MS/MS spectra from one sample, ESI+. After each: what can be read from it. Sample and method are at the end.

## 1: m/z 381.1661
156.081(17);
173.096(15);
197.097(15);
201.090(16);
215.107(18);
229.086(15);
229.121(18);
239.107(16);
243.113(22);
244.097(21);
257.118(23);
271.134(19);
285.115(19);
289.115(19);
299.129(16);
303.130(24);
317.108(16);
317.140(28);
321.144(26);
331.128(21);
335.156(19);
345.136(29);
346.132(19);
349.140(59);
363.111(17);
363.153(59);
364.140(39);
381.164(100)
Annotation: Ion formula probably C18H25N2O7+. Another ion of the same compound would help confirm this. Retention 4.2 min.

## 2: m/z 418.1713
189.091(29) <C12H13O2+>;
205.086(25);
219.101(25);
231.102(35);
245.080(24);
245.117(26) <C15H17O3+ loss of C3H11NO7>;
259.096(33);
263.092(28);
273.113(29) <C16H17O4+ loss of C2H11NO6>;
277.107(54) <C15H17O5+ loss of C3H11NO5>;
287.092(25) <C16H15O5+ loss of C2H13NO5>;
291.086(25) <C15H15O6+ loss of C3H13NO4>;
291.123(40) <C16H19O5+ loss of C2H9NO5>;
295.118(25) <C15H19O6+ loss of C3H9NO4>;
305.102(59) <C16H17O6+ loss of C2H11NO4>;
309.097(24) <C15H17O7+ loss of C3H11NO3>;
319.118(56) <C17H19O6+ loss of CH9NO4>;
323.113(56) <C16H19O7+ loss of C2H9NO3>;
333.097(32) <C17H17O7+ loss of CH11NO3>;
337.128(76) <C17H21O7+ loss of CH7NO3>;
347.112(39);
351.107(46);
355.139(47) <C17H23O8+ loss of CH5NO2>;
365.123(87);
365.161(25);
369.118(29);
383.133(100);
401.141(28)
Annotation: Ion C18H28NO10+, likely [M+NH4]+ of C18H24O10; structure open. Retention 4.2 min.

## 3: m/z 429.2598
95.050(47) <C6H7O+>;
99.044(41) <C5H7O2+>;
101.060(73) <C5H9O2+>;
105.070(41) <C8H9+>;
107.086(47) <C8H11+>;
109.065(45) <C7H9O+>;
111.044(43) <C6H7O2+>;
121.065(41) <C8H9O+>;
159.080(48) <C11H11O+>;
189.091(39) <C12H13O2+>;
203.107(41) <C13H15O2+>;
213.091(39) <C14H13O2+>;
217.087(50) <C13H13O3+>;
287.129(41);
330.141(45);
334.134(47);
347.110(41);
348.117(56);
348.147(53);
366.120(45);
376.147(71);
380.142(46);
393.239(49) <C21H33N2O5+ loss of 2 H2O>;
394.119(82);
394.164(96);
411.249(100) <C21H35N2O6+ loss of H2O>;
412.127(47);
412.175(60)
Annotation: Ion C21H37N2O7+, likely [M+H]+ of C21H36N2O7; structure open. A better scan would help confirm this. Retention 4.2 min.

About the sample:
Source given for the study: environmental samples
Instrument: Q Exactive
Preparation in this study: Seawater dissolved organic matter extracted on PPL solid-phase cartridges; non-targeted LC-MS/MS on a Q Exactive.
Extract: PPL solid-phase extraction
Material: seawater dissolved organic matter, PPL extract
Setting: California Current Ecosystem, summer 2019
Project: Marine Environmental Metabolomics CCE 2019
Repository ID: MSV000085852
